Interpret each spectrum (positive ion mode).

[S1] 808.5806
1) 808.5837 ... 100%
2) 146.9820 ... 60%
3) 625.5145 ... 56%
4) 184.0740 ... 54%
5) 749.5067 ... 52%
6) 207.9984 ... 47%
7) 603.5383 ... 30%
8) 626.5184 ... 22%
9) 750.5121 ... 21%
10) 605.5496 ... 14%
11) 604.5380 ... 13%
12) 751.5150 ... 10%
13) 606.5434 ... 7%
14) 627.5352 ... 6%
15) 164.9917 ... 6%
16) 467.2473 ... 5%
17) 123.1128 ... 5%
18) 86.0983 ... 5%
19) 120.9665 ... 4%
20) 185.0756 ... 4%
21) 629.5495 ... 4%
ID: Neutral losses: C3H9N to 749.5067. Tentative composition C46H81NO8P+. The selected precursor is its M+2 isotope peak. Estimated probability 0.61. Observed at 9.0 min.

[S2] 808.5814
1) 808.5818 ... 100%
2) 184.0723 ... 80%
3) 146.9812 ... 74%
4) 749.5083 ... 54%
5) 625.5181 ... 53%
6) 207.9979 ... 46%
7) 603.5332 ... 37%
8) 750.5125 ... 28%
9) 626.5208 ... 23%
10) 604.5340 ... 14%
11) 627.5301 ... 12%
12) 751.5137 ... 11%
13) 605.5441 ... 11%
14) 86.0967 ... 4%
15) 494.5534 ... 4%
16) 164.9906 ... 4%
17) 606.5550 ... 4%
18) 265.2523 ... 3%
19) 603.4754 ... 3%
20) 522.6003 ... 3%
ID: Neutral losses: C3H9N to 749.5083. Tentative composition C44H84NNaO8P+. Class: Glycerophospholipids. This ion alone may not settle the call. Estimated probability 0.86. Observed at 9.5 min.

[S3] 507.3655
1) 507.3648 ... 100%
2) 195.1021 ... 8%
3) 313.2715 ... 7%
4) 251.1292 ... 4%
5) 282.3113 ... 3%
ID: Tentative composition C28H52NaO6+. Observed at 9.6 min.

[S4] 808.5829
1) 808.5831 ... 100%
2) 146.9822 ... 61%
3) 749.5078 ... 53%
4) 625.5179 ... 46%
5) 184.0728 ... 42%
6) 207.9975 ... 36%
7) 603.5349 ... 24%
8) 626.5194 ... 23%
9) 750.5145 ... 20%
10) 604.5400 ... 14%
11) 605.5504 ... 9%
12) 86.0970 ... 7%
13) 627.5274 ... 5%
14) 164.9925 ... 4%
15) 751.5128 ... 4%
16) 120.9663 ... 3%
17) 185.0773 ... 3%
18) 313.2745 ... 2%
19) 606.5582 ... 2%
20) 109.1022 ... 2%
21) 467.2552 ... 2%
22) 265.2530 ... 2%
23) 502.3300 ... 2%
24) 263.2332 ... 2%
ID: Peaks explained: 313.2745 C19H37O3+, 164.9925 C2H7NaO5P+, 146.9822 C2H5NaO4P+, 86.0970 C5H12N+. The ion is C44H84NNaO8P+. Class: Glycerophospholipids. Estimated probability 0.95. Observed at 9.6 min.

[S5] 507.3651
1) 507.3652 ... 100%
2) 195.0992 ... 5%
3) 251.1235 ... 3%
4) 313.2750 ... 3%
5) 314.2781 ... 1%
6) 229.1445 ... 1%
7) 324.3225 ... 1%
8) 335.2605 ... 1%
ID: Tentative composition C28H52NaO6+. Observed at 9.6 min.

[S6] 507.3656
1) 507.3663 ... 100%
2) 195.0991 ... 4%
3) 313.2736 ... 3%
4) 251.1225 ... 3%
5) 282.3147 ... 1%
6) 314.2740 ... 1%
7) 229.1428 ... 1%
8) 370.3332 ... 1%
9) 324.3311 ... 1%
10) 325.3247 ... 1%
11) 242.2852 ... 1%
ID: The ion is C28H52NaO6+. This scan alone may not settle the call. Observed at 9.6 min.

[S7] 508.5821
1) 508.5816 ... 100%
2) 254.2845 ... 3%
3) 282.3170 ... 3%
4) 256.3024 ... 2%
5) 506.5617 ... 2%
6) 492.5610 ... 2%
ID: Tentative composition C35H74N+. Estimated probability 0.90. Observed at 9.7 min.
Chance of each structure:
  N-hexadecyl-N-methyloctadecan-1-amine, CCCCCCCCCCCCCCCCCCN(C)CCCCCCCCCCCCCCCC as [M+H]+ (0.06)
  heptadecyl-hexadecyl-dimethylazanium, CCCCCCCCCCCCCCCCC[N+](C)(C)CCCCCCCCCCCCCCCC as [M]+ (0.04)
  dimethyl-octadecyl-pentadecylazanium, CCCCCCCCCCCCCCCCCC[N+](C)(C)CCCCCCCCCCCCCCC as [M]+ (0.03)
  other (0.87)

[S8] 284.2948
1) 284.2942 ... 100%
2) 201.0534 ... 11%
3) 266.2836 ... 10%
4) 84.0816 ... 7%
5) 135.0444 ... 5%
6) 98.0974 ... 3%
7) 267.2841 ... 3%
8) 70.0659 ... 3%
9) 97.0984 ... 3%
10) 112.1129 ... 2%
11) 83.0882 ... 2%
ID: Neutral losses: H2O to 266.2836. Assigned ions: 98.0974 C6H12N+, 84.0816 C5H10N+, 70.0659 C4H8N+. Likely formula C18H37NO ([M+H]+, ion C18H38NO+). Observed at 9.8 min.

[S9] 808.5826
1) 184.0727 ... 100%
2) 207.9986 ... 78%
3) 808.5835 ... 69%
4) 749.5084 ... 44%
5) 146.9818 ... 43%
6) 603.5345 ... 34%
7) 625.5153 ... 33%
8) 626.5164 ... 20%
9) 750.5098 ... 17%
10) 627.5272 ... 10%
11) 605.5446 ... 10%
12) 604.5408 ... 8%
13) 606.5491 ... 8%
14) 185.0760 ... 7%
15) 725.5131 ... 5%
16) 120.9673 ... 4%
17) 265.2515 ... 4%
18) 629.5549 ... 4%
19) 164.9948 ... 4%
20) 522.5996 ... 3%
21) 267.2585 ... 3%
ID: Neutral losses: C3H9N to 749.5084. Assigned ions: 749.5084 C41H75NaO8P+, 207.9986 C3H8NNaO6P+. Tentative composition C44H84NNaO8P+. Class: Glycerophospholipids. Estimated probability 0.66. Observed at 10.0 min.

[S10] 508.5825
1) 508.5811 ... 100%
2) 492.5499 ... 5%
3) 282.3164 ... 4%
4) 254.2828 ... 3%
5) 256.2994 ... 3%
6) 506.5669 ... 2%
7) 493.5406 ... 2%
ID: Tentative composition C35H74N+. This scan alone may not settle the call. Observed at 10.3 min.

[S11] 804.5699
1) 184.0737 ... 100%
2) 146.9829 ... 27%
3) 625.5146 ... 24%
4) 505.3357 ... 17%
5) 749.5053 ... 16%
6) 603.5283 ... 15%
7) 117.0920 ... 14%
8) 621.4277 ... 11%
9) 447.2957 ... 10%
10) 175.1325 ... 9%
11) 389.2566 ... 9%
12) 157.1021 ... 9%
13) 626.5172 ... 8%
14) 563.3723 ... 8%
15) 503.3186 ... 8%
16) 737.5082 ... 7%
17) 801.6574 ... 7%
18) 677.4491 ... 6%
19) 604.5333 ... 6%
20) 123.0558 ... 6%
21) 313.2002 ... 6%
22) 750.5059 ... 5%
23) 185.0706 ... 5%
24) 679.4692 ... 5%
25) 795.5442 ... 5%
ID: Fragments with one fitting formula: 157.1021 C12H13+, 123.0558 C6H7N2O+, 117.0920 C6H13O2+. Formula: undetermined. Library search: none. Observed at 10.4 min.

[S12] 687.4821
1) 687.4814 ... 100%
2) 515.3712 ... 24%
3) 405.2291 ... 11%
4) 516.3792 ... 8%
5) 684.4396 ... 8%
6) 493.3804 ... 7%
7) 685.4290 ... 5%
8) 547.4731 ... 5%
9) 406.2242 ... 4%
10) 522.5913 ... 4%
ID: Main product ions: 515.3712 C30H52NaO5+, 405.2291 C23H33O6+. Tentative composition C39H68NaO8+. Observed at 10.5 min.

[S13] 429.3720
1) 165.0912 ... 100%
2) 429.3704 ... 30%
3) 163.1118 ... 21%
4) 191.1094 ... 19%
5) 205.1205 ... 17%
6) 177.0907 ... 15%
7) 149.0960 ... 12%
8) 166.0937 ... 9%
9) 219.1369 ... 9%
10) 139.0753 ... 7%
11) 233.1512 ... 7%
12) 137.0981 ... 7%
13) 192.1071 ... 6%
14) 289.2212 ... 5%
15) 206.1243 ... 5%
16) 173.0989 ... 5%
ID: The ion is C29H49O2+. Class: Prenol lipids. This scan alone may not settle the call. Estimated probability 0.94. Observed at 10.6 min.
Chance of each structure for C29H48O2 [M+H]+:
  C=C(C)CCCC(C)CCCC(C)CCCC1(C)CCc2c(C)c(O)c(C)c(C)c2O1 (0.30)
  C=C(C)C(CCC(C)CCCC(C)C)CCC1(C)CCc2c(C)c(O)c(C)c(C)c2O1 (0.03)
  other (0.67)

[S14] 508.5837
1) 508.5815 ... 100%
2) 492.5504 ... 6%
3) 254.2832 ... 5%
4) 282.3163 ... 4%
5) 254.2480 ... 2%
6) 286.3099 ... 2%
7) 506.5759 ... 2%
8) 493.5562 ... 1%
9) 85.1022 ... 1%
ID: The ion is C35H74N+. This scan alone may not settle the call. Observed at 11.3 min.

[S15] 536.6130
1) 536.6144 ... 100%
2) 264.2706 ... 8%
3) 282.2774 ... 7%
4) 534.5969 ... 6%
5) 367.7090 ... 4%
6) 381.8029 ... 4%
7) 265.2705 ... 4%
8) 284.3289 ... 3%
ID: The ion is C37H78N+. Observed at 11.3 min.

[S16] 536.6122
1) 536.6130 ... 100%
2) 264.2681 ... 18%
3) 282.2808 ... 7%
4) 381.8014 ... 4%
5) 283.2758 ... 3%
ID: The ion is C37H78N+. This scan alone may not settle the call. Observed at 11.4 min.

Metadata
Source given for the study: food metagenome
MS platform: maXis
Method: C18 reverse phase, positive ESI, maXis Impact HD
Material: food
Extract: ethanol-water
Title: GFOP - Food - Plate1-26;28
MassIVE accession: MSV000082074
